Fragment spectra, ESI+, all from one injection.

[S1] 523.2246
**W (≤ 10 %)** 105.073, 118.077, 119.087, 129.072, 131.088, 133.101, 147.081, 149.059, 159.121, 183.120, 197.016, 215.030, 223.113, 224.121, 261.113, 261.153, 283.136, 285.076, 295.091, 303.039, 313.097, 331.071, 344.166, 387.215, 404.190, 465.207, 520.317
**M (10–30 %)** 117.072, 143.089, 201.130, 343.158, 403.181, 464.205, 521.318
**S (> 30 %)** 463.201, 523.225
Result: Neutral losses: C2H4O2 to 463.201, C6H12O6 to 343.158. Retention 300 s.

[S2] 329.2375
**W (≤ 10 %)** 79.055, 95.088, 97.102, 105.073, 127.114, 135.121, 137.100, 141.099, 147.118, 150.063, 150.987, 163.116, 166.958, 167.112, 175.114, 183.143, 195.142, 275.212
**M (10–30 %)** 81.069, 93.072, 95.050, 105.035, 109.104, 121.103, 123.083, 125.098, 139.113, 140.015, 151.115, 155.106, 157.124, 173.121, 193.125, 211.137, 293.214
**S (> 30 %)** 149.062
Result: Neutral losses: 2 H2O to 293.214. By mass alone: 157.124 C9H17O2+, 127.114 C8H15O+, 125.098 C8H13O+, 121.103 C9H13+, 97.102 C7H13+, 93.072 C7H9+, 79.055 C6H7+. Retention 301 s.

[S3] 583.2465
**W (≤ 10 %)** 95.052, 117.071 [C9H9+], 119.088, 144.088, 147.084, 155.088, 157.104, 159.083, 159.118 [C12H15+], 183.119, 184.125, 202.137, 219.141 [C14H19O2+], 223.117, 261.116, 261.151 [C16H21O3+], 262.155, 283.137 [C11H23O8+], 284.141, 344.164, 345.170, 404.187, 464.205, 465.209, 525.224, 580.357, 581.309, 581.374
**M (10–30 %)** 143.088, 201.131, 343.159, 403.180, 524.227
**S (> 30 %)** 463.201 [C24H31O9+], 523.224 [C26H35O11+ (loss of C2H4O2)], 583.245 [C28H39O13+ precursor]
Result: Ion formula probably C28H39O13+. This scan alone may not settle the call. (p = 0.54). Retention 302 s.

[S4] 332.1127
**W (≤ 10 %)** 92.064, 93.070, 107.086 [C8H11+], 109.065, 123.045, 123.082 [C8H11O+], 133.103, 163.078, 193.123, 209.030, 259.175, 293.216
**M (10–30 %)** 105.035 [C7H5O+], 150.066
**S (> 30 %)** 149.062 [C9H9O2+]
Result: Ion formula probably C17H18NO6+. (p = 0.54). Retention 303 s.

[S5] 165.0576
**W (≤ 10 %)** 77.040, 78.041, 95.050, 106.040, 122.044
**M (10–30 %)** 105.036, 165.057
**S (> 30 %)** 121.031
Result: Neutral losses: C2H4O2 to 105.036. Candidate ion formulas, none certain: C6H13O3S+, score 0.63. If right, neutral C6H12O3S, [M+H]+. Assuming C6H13O3S+: peaks explained: 121.031 C4H9O2S+, 105.036 C4H9OS+, 95.050 C6H7O+, 77.040 C6H5+. Retention 307 s.

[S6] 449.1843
**W (≤ 10 %)** 147.121, 149.097, 150.029, 163.014, 163.075 [C10H11O2+], 165.133, 175.015, 185.123, 189.117, 193.058, 197.016, 203.134, 215.024, 227.132, 233.078, 239.046, 241.148, 243.102, 251.068, 259.156 [C13H23O5+], 328.148, 338.022, 394.096, 429.252, 447.176, 447.244
**M (10–30 %)** 105.035 [C7H5O+], 149.025 [C8H5O3+], 150.065, 229.073 [C10H13O6+], 327.145, 333.097 [C15H18NaO7+], 337.030, 393.095
**S (> 30 %)** 149.062 [C9H9O2+], 449.184
Result: Ion formula probably C21H30NaO9+. This scan alone may not settle the call. (p = 0.72). Retention 310 s.

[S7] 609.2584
**W (≤ 10 %)** 105.072, 117.070, 125.096, 129.072 [C10H9+], 135.086, 144.091, 147.081 [C10H11O+], 157.097, 169.103 [C13H13+], 209.128, 228.150, 249.132 [C11H21O6+], 261.113 [C15H17O4+], 287.168 [C18H23O3+], 309.151 [C20H21O3+], 347.185, 351.194, 353.107, 369.101, 369.176 [C15H29O10+], 370.172, 387.216, 389.215, 430.195, 490.217, 551.244, 606.295, 607.340
**M (10–30 %)** 143.086 [C11H11+], 227.146 [C16H19O+], 387.173, 429.195 [C17H33O12+], 489.215, 550.238
**S (> 30 %)** 549.237, 609.258 [C28H42NaO13+ precursor]
Result: C28H42NaO13+; most likely C28H42O13 as [M+Na]+. No structure assigned. This scan alone may not settle the call. (p = 0.87). Retention 315 s.

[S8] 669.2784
**W (≤ 10 %)** 95.048, 121.067, 143.087 [C11H11+], 147.080, 157.103, 161.097, 167.086, 185.136, 209.134 [C16H17+], 228.149, 245.155, 287.167 [C18H23O3+], 309.148, 337.110, 337.200, 338.111, 347.192, 353.198, 354.113, 369.171 [C20H26NaO5+], 370.175, 429.195 [C17H33O12+], 430.190, 490.218, 550.238, 551.241, 611.262, 667.338
**M (10–30 %)** 169.103 [C13H13+], 227.145 [C16H19O+], 353.104, 489.214 [C24H34NaO9+], 610.260
**S (> 30 %)** 549.235, 609.257, 669.279 [C30H46NaO15+ precursor]
Result: Ion formula probably C30H46NaO15+. (p = 0.69). Retention 317 s.

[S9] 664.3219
**W (≤ 10 %)** 105.068 [C8H9+], 121.067, 129.070 [C10H9+], 131.086 [C10H11+], 135.083, 141.071 [C11H9+], 145.102 [C11H13+], 147.082 [C10H11O+], 157.104, 170.108, 173.098 [C12H13O+], 229.123 [C15H17O2+], 245.153 [C16H21O2+], 288.171, 347.190, 369.170, 410.172, 467.234 [C24H35O9+]
**M (10–30 %)** 95.050 [C6H7O+], 143.084 [C11H11+], 183.119 [C14H15+], 185.136, 209.134 [C16H17+], 228.149, 274.276 [C16H36NO2+], 275.281, 337.110, 353.104, 409.168 [C17H29O11+], 429.193 [C17H33O12+], 489.216 [C19H37O14+]
**S (> 30 %)** 169.103 [C13H13+], 227.146 [C16H19O+], 287.166 [C18H23O3+], 549.238 [C28H37O11+], 609.258
Result: Ion formula probably C30H50NO15+. Another ion of the same compound would help confirm this. (p = 0.61). Retention 318 s.

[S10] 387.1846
**W (≤ 10 %)** 93.070 [C7H9+], 119.049
**M (10–30 %)** 106.073, 121.066 [C8H9O+]
**S (> 30 %)** 105.070 [C8H9+]
Result: [M+H]+ of C22H26O6; best candidate, uncertain: Cc1ccc(C2OC3COC(c4ccc(C)cc4)OC3C(C(O)CO)O2)cc1. (p = 0.51). Retention 320 s.
Structure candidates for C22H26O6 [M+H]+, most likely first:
  Cc1ccc(C2OC3COC(c4ccc(C)cc4)OC3C(C(O)CO)O2)cc1 (51%)
  Cc1ccc(C2OCC(C3OC(c4ccc(C)cc4)OC3C(O)CO)O2)cc1 (5%)
  Cc1ccc(C2OCC(C(O)C(O)C3COC(c4ccc(C)cc4)O3)O2)cc1 (4%)
  not listed (40%)

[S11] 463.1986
**W (≤ 10 %)** 105.035 [C7H5O+], 133.104, 135.089, 149.060 [C9H9O2+], 163.073, 233.082 [C13H13O4+], 243.086, 245.073, 245.141, 255.159, 271.120 [C13H19O6+], 348.116, 349.125, 461.205, 461.263
**M (10–30 %)** 347.114 [C16H20NaO7+]
**S (> 30 %)** 463.197 [C22H32NaO9+ precursor]
Result: C22H32NaO9+; most likely C22H32O9 as [M+Na]+. No structure assigned. This scan alone may not settle the call. (p = 0.80). Retention 321 s.

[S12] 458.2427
**W (≤ 10 %)** 117.093, 125.097 [C8H13O+], 127.076 [C7H11O2+], 150.066, 173.079 [C8H13O4+], 193.091, 251.134, 261.111, 263.081, 455.233
**M (10–30 %)** 105.034 [C7H5O+], 159.067, 233.076, 253.147, 347.115
**S (> 30 %)** 149.061 [C9H9O2+], 163.077 [C10H11O2+]
Result: C22H36NO9+; most likely C22H32O9 as [M+NH4]+. No structure assigned. Another ion of the same compound would help confirm this. (p = 0.76). Retention 322 s.

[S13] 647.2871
**W (≤ 10 %)** 95.050 [C6H7O+], 129.073, 169.100, 183.120, 185.134, 209.136, 287.169, 333.214, 335.186 [C19H27O5+], 337.106, 337.208, 407.209, 411.173, 415.243, 645.292, 645.358
**M (10–30 %)** 227.146 [C16H19O+], 261.114 [C15H17O4+], 410.170
**S (> 30 %)** 409.168 [C17H29O11+]
Result: Ion formula probably C30H47O15+. Another ion of the same compound would help confirm this. (p = 0.70). Retention 322 s.

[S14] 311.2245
**W (≤ 10 %)** 81.070 [C6H9+], 91.055 [C7H7+], 107.087 [C8H11+], 109.102 [C8H13+], 119.085 [C9H11+], 121.103, 125.065, 131.084, 149.097 [C10H13O+], 150.065, 163.110 [C11H15O+], 197.015, 215.021, 219.056, 275.196, 291.198, 309.208
**M (10–30 %)** 95.086 [C7H11+], 119.050 [C8H7O+], 147.044 [C9H7O2+]
**S (> 30 %)** 105.035 [C7H5O+], 149.060 [C9H9O2+]
Result: Ion formula C18H31O4+; adduct and structure open. This scan alone may not settle the call. (p = 0.92). Retention 329 s.

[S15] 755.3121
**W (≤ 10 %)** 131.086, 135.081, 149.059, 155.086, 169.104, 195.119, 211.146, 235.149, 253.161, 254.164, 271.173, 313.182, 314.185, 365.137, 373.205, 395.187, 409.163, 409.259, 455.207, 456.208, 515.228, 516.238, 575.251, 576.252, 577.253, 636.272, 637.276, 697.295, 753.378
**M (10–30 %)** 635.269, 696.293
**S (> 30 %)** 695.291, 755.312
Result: Neutral losses: C2H4O2 to 695.291, C6H12O6 to 575.251. Retention 330 s.

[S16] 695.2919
**W (≤ 10 %)** 105.067, 131.087 [C10H11+], 143.085, 169.103 [C13H13+], 170.109, 195.119 [C15H15+], 254.164, 275.142, 313.183, 331.190, 335.155, 351.216, 353.225, 365.138, 371.209, 379.209, 381.187, 383.154, 383.199, 385.189 [C19H29O8+], 395.182 [C22H28NaO5+], 409.168, 455.203 [C24H32NaO7+], 456.205, 457.201, 515.222 [C26H36NaO9+], 516.230, 576.252, 637.276, 693.292, 693.354
**M (10–30 %)** 253.161 [C18H21O+], 575.250, 636.272
**S (> 30 %)** 635.270, 695.290 [C32H48NaO15+ precursor]
Result: Ion formula probably C32H48NaO15+. (p = 0.58). Retention 330 s.

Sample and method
Source: Homo sapiens
Mass spectrometer: maXis
Preparation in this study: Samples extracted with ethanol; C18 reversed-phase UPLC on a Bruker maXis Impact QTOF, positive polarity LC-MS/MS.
Material: skin swab
Clinical group: healthy late preterm infant
Method: C18 RP-UPLC maXis Impact positive mode
MassIVE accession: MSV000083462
